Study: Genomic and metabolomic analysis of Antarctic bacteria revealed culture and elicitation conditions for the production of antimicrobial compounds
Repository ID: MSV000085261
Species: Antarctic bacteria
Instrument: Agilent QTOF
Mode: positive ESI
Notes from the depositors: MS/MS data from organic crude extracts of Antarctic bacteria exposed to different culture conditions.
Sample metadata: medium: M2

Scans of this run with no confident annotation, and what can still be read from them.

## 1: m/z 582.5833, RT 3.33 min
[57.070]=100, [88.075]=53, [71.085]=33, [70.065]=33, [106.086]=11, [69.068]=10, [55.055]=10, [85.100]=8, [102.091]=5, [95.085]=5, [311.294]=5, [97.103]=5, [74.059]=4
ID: Formula candidates: C37H76NO3+ (87% of fragment height). If right, neutral C37H75NO3, [M+H]+. If C37H76NO3+: fragment formulas: 311.294 C20H39O2+, 106.086 C4H12NO2+, 102.091 C5H12NO+, 97.103 C7H13+, 95.085 C7H11+, 88.075 C4H10NO+, 85.100 C6H13+, 74.059 C3H8NO+, 71.085 C5H11+, 70.065 C4H8N+, 57.070 C4H9+, 55.055 C4H7+.

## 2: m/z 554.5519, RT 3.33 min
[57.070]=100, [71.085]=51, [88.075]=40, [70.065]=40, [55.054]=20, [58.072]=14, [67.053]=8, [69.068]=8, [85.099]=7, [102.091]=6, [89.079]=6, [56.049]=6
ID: Tentative composition C35H72NO3+. Estimated probability 0.88.
Annotated peaks: 71.085: C5H11+; 67.053: C5H7+; 57.070: C4H9+; 55.054: C4H7+

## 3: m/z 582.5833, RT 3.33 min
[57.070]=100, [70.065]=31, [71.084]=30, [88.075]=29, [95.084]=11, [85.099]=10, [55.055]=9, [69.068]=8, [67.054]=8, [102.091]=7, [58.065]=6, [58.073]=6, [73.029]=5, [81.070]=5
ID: Formula candidates: C37H76NO3+ (79% of fragment height). If right, neutral C37H75NO3, [M+H]+. If C37H76NO3+: fragments: 102.091 C5H12NO+, 95.084 C7H11+, 88.075 C4H10NO+, 81.070 C6H9+, 73.029 C3H5O2+, 71.084 C5H11+, 70.065 C4H8N+, 67.054 C5H7+, 58.065 C3H8N+, 57.070 C4H9+, 55.055 C4H7+.

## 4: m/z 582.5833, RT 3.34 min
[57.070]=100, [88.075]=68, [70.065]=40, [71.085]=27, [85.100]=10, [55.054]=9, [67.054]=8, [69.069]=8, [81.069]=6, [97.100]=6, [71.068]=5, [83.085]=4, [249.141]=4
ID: Formula candidates: C37H76NO3+ (80% of fragment height). Fragments with one fitting formula: 97.100 C7H13+, 88.075 C4H10NO+, 85.100 C6H13+, 71.085 C5H11+, 70.065 C4H8N+, 69.069 C5H9+, 57.070 C4H9+, 55.054 C4H7+. Possible markers: 70.065 (proline immonium).

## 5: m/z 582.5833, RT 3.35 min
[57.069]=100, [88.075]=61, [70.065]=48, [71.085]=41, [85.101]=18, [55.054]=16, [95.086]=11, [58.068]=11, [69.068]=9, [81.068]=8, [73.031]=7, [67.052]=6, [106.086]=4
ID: Formula candidates: C37H76NO3+ (74% of fragment height). If right, neutral C37H75NO3, [M+H]+. If C37H76NO3+: main product ions: 106.086 C4H12NO2+, 95.086 C7H11+, 88.075 C4H10NO+, 85.101 C6H13+, 71.085 C5H11+, 70.065 C4H8N+, 69.068 C5H9+, 57.069 C4H9+, 55.054 C4H7+.

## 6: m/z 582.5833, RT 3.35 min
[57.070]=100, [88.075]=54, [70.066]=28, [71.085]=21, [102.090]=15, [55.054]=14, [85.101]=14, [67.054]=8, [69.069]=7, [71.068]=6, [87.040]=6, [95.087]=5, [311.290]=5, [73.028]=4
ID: Formula candidates: C37H76NO3+ (87% of fragment height). Fragments with one fitting formula: 88.075 C4H10NO+, 85.101 C6H13+, 71.085 C5H11+, 70.066 C4H8N+, 69.069 C5H9+, 67.054 C5H7+, 57.070 C4H9+, 55.054 C4H7+. Possible markers: 70.066 (proline immonium).

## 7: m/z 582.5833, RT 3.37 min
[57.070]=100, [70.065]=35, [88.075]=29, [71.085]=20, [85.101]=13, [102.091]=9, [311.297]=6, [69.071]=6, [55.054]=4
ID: Formula candidates: C37H76NO3+ (77% of fragment height). Fragments with one fitting formula: 88.075 C4H10NO+, 85.101 C6H13+, 71.085 C5H11+, 70.065 C4H8N+, 69.071 C5H9+, 57.070 C4H9+. Possible markers: 70.065 (proline immonium).

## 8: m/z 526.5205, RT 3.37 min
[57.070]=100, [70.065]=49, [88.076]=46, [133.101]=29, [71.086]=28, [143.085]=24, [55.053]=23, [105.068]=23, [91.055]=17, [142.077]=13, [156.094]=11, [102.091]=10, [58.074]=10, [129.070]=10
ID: Composition C33H68NO3+; not identified further. A better scan would help confirm this. Estimated probability 0.94.
Annotated peaks: 133.101: C10H13+; 105.068: C8H9+; 91.055: C7H7+; 71.086: C5H11+; 57.070: C4H9+; 55.053: C4H7+

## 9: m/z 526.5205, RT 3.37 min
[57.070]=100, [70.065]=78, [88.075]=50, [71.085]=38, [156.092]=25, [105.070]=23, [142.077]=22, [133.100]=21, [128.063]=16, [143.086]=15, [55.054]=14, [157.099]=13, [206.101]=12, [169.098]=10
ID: Composition C33H68NO3+; not identified further. A better scan would help confirm this. Estimated probability 0.94.
Annotated peaks: 133.100: C10H13+; 105.070: C8H9+; 71.085: C5H11+; 57.070: C4H9+; 55.054: C4H7+

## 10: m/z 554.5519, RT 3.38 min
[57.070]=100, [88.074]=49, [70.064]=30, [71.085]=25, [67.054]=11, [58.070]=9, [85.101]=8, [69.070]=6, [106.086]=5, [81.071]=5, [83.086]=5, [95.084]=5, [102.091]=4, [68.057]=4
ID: Tentative composition C35H72NO3+. Estimated probability 0.88.
Annotated peaks: 95.084: C7H11+; 85.101: C6H13+; 83.086: C6H11+; 81.071: C6H9+; 71.085: C5H11+; 69.070: C5H9+; 67.054: C5H7+; 57.070: C4H9+

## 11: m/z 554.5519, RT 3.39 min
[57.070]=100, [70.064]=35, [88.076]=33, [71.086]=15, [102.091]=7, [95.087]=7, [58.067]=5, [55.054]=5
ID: Tentative composition C35H72NO3+. Estimated probability 0.88.
Annotated peaks: 95.087: C7H11+; 71.086: C5H11+; 57.070: C4H9+; 55.054: C4H7+

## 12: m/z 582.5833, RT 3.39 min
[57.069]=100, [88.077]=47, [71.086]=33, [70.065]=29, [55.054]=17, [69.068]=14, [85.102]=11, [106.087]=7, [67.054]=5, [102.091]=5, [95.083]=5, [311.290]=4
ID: Formula candidates: C37H76NO3+ (78% of fragment height). If right, neutral C37H75NO3, [M+H]+. If C37H76NO3+: fragment formulas: 106.087 C4H12NO2+, 102.091 C5H12NO+, 88.077 C4H10NO+, 85.102 C6H13+, 71.086 C5H11+, 70.065 C4H8N+, 69.068 C5H9+, 67.054 C5H7+, 57.069 C4H9+, 55.054 C4H7+.

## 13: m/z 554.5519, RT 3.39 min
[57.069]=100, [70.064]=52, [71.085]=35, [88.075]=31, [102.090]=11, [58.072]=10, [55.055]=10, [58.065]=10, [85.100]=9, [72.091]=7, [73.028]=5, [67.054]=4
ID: Tentative composition C35H72NO3+. Estimated probability 0.88.
Annotated peaks: 85.100: C6H13+; 73.028: C3H5O2+; 71.085: C5H11+; 67.054: C5H7+; 57.069: C4H9+; 55.055: C4H7+

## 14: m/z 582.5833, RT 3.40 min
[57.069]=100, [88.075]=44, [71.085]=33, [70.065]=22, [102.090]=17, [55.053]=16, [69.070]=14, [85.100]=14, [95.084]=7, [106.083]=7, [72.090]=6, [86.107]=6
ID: Formula candidates: C37H76NO3+ (75% of fragment height). If right, neutral C37H75NO3, [M+H]+. If C37H76NO3+: peaks explained: 102.090 C5H12NO+, 95.084 C7H11+, 88.075 C4H10NO+, 85.100 C6H13+, 71.085 C5H11+, 70.065 C4H8N+, 69.070 C5H9+, 57.069 C4H9+, 55.053 C4H7+.

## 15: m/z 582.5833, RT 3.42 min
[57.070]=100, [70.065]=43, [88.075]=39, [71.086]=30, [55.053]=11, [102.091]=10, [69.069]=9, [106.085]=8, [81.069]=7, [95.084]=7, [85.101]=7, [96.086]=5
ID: Formula candidates: C37H76NO3+ (87% of fragment height). Fragments with one fitting formula: 106.085 C4H12NO2+, 88.075 C4H10NO+, 85.101 C6H13+, 71.086 C5H11+, 70.065 C4H8N+, 69.069 C5H9+, 57.070 C4H9+, 55.053 C4H7+. Possible markers: 70.065 (proline immonium).
